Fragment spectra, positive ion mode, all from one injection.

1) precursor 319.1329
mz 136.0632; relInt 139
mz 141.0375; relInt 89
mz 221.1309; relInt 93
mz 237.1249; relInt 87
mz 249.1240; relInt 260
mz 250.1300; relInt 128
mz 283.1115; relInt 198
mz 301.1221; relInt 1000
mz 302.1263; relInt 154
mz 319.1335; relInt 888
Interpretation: Neutral losses: H2O to 301.1221, 2 H2O to 283.1115. Tentative formulas, best first: C13H23N2O5S+, score 0.46. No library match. Elutes at 28 s.

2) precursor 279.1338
mz 91.0534; relInt 171; ann C7H7+
mz 116.0696; relInt 217; ann C5H10NO2+
mz 119.0498; relInt 232; ann C8H7O+
mz 136.0759; relInt 1000; ann C8H10NO+
mz 141.0224; relInt 182
mz 159.0305; relInt 191
mz 167.0021; relInt 248
mz 185.0105; relInt 236
mz 203.0221; relInt 343
mz 221.0337; relInt 226
Interpretation: Ion formula probably C14H19N2O4+. Class: Carboxylic acids and derivatives. Elutes at 55 s.

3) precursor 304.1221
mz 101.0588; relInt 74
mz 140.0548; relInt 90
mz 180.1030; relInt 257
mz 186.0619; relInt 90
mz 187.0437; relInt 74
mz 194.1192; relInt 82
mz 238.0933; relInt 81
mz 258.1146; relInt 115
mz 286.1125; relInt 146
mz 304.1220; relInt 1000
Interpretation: Neutral losses: H2O to 286.1125. Tentative formulas, best first: C13H22NO5S+, score 0.51. The first would be C13H21NO5S as [M+H]+. If C13H22NO5S+: main product ions: 286.1125 C13H20NO4S+, 258.1146 C12H20NO3S+, 238.0933 C12H16NO2S+, 194.1192 C11H16NO2+, 187.0437 C8H11O3S+, 180.1030 C10H14NO2+, 101.0588 C5H9O2+. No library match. Elutes at 84 s.

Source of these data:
Sample origin: Ceratotherium simum simum
Acquired on: maXis
Study design: Untargeted metabolomics of fecal extracts from southern white rhinoceros sampled as numbered animals and wells.
Material: feces
Method: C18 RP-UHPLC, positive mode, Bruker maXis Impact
Extract: methanol
Dataset: SD Zoo - TheWilds - Maxis
Tags: Rhino, fecal
Accession: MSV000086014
